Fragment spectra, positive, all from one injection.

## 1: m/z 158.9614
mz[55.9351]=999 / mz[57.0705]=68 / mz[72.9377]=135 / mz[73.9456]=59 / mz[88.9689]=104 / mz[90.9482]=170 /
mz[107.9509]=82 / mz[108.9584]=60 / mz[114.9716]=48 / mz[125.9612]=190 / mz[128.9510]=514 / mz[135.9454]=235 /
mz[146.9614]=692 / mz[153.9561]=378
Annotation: Likely inorganic or metal-containing ion. Retention 591 s.

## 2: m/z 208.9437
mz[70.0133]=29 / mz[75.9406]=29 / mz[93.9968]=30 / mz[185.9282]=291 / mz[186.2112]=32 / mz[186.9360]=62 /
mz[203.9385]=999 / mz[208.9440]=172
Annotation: Likely inorganic or metal-containing ion. Retention 521 s.

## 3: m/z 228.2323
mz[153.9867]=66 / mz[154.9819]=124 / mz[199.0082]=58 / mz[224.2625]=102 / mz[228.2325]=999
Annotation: Tentative composition C14H30NO+. A better scan would help confirm this. Retention 584 s.

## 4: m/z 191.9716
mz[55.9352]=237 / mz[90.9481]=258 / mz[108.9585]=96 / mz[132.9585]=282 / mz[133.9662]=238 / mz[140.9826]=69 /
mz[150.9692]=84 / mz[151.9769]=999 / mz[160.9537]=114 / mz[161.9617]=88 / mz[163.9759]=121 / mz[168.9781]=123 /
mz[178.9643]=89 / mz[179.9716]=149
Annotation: Likely inorganic or metal-containing ion. Retention 529 s.

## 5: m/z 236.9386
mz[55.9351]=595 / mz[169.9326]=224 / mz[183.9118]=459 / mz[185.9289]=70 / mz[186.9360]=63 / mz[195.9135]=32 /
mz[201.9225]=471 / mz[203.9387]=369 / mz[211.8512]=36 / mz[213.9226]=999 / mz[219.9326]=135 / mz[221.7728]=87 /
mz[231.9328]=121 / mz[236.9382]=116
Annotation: Likely inorganic or metal-containing ion. Retention 516 s.

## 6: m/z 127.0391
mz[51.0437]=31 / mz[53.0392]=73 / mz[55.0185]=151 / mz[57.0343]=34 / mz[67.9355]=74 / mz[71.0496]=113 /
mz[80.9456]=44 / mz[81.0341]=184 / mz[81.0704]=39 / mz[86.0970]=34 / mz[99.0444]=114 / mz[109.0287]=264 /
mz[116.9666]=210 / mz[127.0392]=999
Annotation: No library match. No confident formula. Mass differences fit H2O to 109.0287, CO to 99.0444, CH2O2 to 81.0341, C2H2O3 to 53.0392. Low-mass fragments fit 109.0287 C6H5O2+, 99.0444 C5H7O2+, 81.0341 C5H5O+, 71.0496 C4H7O+, 55.0185 C3H3O+, 53.0392 C4H5+. Retention 583 s.

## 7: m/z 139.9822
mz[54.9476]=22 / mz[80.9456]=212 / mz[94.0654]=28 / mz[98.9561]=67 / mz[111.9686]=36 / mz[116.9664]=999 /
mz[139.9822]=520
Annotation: Likely inorganic or metal-containing ion. Retention 580 s.

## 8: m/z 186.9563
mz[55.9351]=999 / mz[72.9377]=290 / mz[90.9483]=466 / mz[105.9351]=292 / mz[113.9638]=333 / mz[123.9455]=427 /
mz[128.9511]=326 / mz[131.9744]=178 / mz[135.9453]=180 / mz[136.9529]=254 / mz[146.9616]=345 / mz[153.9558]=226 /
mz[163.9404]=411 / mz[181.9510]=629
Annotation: Likely inorganic or metal-containing ion. Retention 546 s.

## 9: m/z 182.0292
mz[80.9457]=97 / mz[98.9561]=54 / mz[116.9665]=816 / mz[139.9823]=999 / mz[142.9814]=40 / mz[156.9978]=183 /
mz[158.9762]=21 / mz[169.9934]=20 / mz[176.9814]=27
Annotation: Likely inorganic or metal-containing ion. Retention 556 s.

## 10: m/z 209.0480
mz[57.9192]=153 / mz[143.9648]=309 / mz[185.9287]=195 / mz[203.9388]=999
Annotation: Likely inorganic or metal-containing ion. A better scan would help confirm this. Retention 589 s.

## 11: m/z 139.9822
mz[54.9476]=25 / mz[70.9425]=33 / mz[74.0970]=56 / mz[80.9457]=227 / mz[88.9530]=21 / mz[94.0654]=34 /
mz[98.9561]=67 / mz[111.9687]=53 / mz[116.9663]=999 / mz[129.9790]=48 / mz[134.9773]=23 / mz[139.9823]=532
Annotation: Likely inorganic or metal-containing ion. Retention 529 s.

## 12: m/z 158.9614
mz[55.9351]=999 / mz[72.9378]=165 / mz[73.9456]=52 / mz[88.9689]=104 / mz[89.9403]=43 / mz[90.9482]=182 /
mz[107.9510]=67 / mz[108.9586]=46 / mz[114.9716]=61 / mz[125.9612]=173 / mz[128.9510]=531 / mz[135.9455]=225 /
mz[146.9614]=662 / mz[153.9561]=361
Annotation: Likely inorganic or metal-containing ion. Retention 566 s.

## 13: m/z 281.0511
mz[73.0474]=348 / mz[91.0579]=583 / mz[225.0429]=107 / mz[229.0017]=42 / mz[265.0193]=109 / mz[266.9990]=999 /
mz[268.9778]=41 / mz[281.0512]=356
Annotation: Likely siloxane background ion. Retention 586 s.

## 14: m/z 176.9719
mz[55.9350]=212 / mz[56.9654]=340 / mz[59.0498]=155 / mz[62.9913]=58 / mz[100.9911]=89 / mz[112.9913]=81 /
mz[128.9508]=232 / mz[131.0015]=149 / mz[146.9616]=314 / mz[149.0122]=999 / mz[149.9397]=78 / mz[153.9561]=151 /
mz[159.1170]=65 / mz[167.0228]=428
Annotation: Likely inorganic or metal-containing ion. Retention 518 s.

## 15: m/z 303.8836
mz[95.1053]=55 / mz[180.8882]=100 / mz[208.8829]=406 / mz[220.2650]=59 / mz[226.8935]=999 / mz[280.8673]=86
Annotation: Likely inorganic or metal-containing ion. Retention 513 s.

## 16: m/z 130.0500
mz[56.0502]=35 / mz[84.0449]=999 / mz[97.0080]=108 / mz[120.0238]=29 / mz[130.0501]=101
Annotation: Likely formula C5H7NO3 ([M+H]+, ion C5H8NO3+). Retention 551 s.
Possible structures for C5H7NO3 [M+H]+ (probability): Pyroglutamic acid, O=C1CCC(C(=O)O)N1, p=0.27; 5-hydroxy-2,3-dihydro-1H-pyrrole-2-carboxylic acid, O=C(O)C1CC=C(O)N1, p=0.05; 4-Oxoproline, O=C1CNC(C(=O)O)C1, p=0.05; other, p=0.63
Peak formulas, by exact mass: 84.0449 = C4H6NO+ (CH2O2 lost); 130.0501 = C5H8NO3+ (precursor)

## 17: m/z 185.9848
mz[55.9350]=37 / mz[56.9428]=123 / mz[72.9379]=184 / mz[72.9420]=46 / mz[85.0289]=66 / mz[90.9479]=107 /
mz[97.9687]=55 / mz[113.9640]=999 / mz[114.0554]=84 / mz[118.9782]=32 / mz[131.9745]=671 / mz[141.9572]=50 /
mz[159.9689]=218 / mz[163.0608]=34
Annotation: Likely inorganic or metal-containing ion. Retention 526 s.

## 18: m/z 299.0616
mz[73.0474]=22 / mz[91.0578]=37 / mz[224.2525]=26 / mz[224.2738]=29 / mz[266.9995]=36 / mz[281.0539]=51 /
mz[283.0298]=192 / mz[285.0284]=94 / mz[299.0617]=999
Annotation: Likely metal adduct ion. Retention 568 s.

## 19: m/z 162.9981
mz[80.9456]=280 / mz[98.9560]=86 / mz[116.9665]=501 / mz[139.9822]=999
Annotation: Likely inorganic or metal-containing ion. Retention 526 s.

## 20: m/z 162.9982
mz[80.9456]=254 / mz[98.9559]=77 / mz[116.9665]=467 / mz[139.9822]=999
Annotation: Likely inorganic or metal-containing ion. Retention 583 s.

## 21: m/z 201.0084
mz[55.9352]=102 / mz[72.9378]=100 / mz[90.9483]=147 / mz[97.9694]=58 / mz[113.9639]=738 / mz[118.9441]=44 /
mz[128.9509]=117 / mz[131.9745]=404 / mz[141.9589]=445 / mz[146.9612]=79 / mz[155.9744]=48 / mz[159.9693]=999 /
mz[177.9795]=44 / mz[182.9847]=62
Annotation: Likely inorganic or metal-containing ion. Retention 512 s.

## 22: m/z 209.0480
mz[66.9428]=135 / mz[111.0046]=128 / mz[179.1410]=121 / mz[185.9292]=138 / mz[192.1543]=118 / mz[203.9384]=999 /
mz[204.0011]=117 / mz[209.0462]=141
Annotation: Likely inorganic or metal-containing ion. A better scan would help confirm this. Retention 568 s.

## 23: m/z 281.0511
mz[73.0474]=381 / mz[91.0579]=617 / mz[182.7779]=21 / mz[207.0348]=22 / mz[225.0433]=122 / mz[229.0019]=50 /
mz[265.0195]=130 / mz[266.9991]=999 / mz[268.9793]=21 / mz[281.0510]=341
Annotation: Likely siloxane background ion. Retention 546 s.

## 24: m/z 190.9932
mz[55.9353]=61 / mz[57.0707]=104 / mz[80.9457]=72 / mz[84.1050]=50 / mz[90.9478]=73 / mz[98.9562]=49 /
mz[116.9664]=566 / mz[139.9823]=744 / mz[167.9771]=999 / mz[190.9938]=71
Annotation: Likely inorganic or metal-containing ion. Retention 540 s.

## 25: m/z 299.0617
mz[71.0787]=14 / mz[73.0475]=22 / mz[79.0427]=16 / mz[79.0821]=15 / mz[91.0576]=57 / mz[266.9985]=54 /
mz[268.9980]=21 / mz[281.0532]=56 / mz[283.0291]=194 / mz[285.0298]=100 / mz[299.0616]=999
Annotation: Likely metal adduct ion. Retention 599 s.

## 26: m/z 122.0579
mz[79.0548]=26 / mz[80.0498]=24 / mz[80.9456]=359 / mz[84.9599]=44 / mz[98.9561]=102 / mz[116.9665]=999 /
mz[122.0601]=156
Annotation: Likely inorganic or metal-containing ion. Retention 513 s.

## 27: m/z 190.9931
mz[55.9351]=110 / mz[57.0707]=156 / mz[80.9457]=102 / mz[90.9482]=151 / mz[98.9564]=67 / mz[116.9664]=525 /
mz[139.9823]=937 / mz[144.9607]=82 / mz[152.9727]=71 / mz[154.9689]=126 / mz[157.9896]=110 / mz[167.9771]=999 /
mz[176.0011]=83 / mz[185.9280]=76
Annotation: Likely inorganic or metal-containing ion. Retention 518 s.

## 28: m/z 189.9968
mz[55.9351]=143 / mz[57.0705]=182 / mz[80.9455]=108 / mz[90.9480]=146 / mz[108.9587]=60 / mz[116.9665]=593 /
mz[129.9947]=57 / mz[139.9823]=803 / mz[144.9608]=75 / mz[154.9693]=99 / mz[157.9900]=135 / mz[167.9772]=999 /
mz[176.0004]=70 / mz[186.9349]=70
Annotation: Likely inorganic or metal-containing ion. Retention 524 s.

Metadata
The study covers: Botrytis cinerea, Bacillus subtilis
Mass spectrometer: Q Exactive HF
Sample: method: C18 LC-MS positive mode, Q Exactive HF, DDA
Title: Botrytis-Bacillus - Interaction
Tags: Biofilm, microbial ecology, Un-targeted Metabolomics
